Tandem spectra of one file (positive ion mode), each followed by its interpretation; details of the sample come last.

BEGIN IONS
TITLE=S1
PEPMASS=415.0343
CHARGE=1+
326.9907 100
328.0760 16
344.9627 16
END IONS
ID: Likely inorganic or metal-containing ion. A better scan would help confirm this. Elutes at 55.5 min.

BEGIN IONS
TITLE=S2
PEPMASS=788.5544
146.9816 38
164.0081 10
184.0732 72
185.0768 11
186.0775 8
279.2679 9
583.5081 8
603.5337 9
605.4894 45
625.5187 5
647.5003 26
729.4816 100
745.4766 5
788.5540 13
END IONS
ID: Likely the lipid PC O-36:5 (C44H80NO7P, [M+Na]+). Elutes at 54.9 min.
Peaks:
- 788.5540 C44H80NNaO7P+ precursor
- 729.4816 C41H71NaO7P+ loss of C3H9N
- 625.5187 C41H69O4+
- 583.5081 C39H67O3+
- 279.2679 C19H35O+
- 164.0081 C2H8NNaO4P+
- 146.9816 C2H5NaO4P+

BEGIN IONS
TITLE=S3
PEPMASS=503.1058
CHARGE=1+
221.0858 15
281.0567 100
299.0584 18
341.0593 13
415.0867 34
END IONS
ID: Likely siloxane background ion. Elutes at 55.5 min.

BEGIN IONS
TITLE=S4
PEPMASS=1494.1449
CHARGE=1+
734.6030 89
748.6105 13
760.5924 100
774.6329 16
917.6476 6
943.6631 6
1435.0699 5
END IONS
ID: Ion formula probably C80H164N2NaO16P2+. Another ion of the same compound would help confirm this. Much of the strong signal is not assigned to this ion. Elutes at 55.2 min.

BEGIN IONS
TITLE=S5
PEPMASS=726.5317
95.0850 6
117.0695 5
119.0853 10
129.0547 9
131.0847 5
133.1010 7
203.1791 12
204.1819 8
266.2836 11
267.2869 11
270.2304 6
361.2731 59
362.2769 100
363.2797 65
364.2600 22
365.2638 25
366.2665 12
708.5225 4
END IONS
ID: Ion formula probably C41H75NO7P+. The selected precursor is its M+2 isotope peak. Elutes at 55.3 min.

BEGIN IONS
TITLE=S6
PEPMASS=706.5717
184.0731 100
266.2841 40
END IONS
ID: Likely the lipid PC O-31:0 (C39H80NO7P, [M+H]+). Elutes at 55.4 min.
Peaks:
- 266.2841 C18H36N+
- 184.0731 C5H15NO4P+

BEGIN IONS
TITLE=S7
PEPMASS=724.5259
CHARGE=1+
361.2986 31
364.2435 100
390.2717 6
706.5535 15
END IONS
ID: Ion formula probably C41H75NO7P+. A better scan would help confirm this. Elutes at 54.9 min.

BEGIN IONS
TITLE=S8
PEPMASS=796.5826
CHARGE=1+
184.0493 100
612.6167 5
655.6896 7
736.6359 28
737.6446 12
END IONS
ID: Ion formula probably C45H83NO8P+. A better scan would help confirm this. Elutes at 54.7 min.

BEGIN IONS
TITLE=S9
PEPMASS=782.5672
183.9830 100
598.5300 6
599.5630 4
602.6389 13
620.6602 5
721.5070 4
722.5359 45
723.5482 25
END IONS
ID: Ion formula probably C44H81NO8P+. A better scan would help confirm this. Much of the strong signal is not assigned to this ion. Elutes at 54.4 min.

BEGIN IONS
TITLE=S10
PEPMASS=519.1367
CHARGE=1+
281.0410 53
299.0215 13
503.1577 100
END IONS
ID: Likely siloxane background ion. A better scan would help confirm this. Elutes at 55.5 min.

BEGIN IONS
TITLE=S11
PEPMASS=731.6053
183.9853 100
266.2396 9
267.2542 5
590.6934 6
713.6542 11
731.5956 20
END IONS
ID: Ion formula probably C41H84N2O6P+. A better scan would help confirm this. Much of the strong signal is not assigned to this ion. Elutes at 54.8 min.

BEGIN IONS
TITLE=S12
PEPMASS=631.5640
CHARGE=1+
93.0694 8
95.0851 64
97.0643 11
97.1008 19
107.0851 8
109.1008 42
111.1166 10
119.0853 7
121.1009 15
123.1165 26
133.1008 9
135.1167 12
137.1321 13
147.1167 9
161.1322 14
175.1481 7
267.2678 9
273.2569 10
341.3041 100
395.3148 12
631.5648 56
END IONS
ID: Likely formula C41H76O5 ([M+H-H2O]+, ion C41H75O4+). Elutes at 54.2 min.
Peaks:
- 631.5648 C41H75O4+ precursor
- 395.3148 C24H43O4+
- 341.3041 C21H41O3+
- 273.2569 C20H33+
- 267.2678 C18H35O+
- 175.1481 C13H19+
- 161.1322 C12H17+
- 147.1167 C11H15+
- 137.1321 C10H17+
- 135.1167 C10H15+
- 133.1008 C10H13+
- 123.1165 C9H15+
- 121.1009 C9H13+
- 119.0853 C9H11+
- 111.1166 C8H15+
- 109.1008 C8H13+
- 107.0851 C8H11+
- 97.1008 C7H13+
- 97.0643 C6H9O+
- 95.0851 C7H11+
- 93.0694 C7H9+

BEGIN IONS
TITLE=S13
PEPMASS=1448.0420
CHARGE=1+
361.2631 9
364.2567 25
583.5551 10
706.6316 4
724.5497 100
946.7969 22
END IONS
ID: Composition C82H149N2O14P2+; not identified further. Another ion of the same compound would help confirm this. Much of the strong signal is not assigned to this ion. Elutes at 55.4 min.

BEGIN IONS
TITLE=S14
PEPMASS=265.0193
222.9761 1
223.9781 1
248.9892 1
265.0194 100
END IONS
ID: Likely inorganic or metal-containing ion. Elutes at 55.5 min.

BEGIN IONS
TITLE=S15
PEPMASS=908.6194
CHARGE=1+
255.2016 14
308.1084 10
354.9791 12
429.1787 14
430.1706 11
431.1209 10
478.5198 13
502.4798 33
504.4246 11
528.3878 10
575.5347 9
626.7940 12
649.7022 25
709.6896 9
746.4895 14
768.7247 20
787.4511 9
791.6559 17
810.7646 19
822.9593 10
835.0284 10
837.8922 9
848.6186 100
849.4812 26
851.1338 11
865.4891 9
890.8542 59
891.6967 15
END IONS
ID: Ion formula probably C47H91NO13P+. Elutes at 54.3 min.

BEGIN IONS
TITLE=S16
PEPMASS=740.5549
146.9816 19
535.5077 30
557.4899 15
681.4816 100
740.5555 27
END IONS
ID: Tentatively the lipid PC O-32:1 (C40H80NO7P, [M+Na]+). Elutes at 55.0 min.
Peaks:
- 740.5555 C40H80NNaO7P+ precursor
- 681.4816 C37H71NaO7P+ loss of C3H9N
- 535.5077 C35H67O3+
- 146.9816 C2H5NaO4P+

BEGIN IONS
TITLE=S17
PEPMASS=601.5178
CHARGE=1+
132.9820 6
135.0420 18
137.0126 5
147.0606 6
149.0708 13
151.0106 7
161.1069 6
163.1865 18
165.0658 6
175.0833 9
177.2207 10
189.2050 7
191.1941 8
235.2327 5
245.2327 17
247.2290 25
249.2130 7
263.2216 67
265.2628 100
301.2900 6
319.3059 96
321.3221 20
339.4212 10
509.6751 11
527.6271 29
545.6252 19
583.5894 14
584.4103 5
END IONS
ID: Ion formula probably C39H69O4+. Elutes at 54.4 min.

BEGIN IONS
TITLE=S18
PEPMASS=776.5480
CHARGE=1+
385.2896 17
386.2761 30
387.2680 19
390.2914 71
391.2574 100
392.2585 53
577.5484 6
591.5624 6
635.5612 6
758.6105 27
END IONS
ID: Ion formula probably C45H77NO7P+. Class: Glycerophospholipids. The selected precursor is its M+2 isotope peak. Elutes at 55.0 min.

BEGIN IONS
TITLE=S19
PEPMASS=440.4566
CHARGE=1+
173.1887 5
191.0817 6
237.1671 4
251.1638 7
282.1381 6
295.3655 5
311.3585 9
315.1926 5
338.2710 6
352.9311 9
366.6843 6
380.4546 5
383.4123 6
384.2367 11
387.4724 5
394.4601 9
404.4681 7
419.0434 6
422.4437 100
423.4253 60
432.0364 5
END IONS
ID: Ion formula probably C27H58N3O+. A better scan would help confirm this. Elutes at 55.0 min.

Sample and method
Organism or sample type: Homo sapiens
MS platform: LTQ Orbitrap Velos
Method: lipidomics, positive mode
Treatment: icMERS-CoV infection
Time: 0 hours
Material: Calu-3 2B4 cells
Dataset: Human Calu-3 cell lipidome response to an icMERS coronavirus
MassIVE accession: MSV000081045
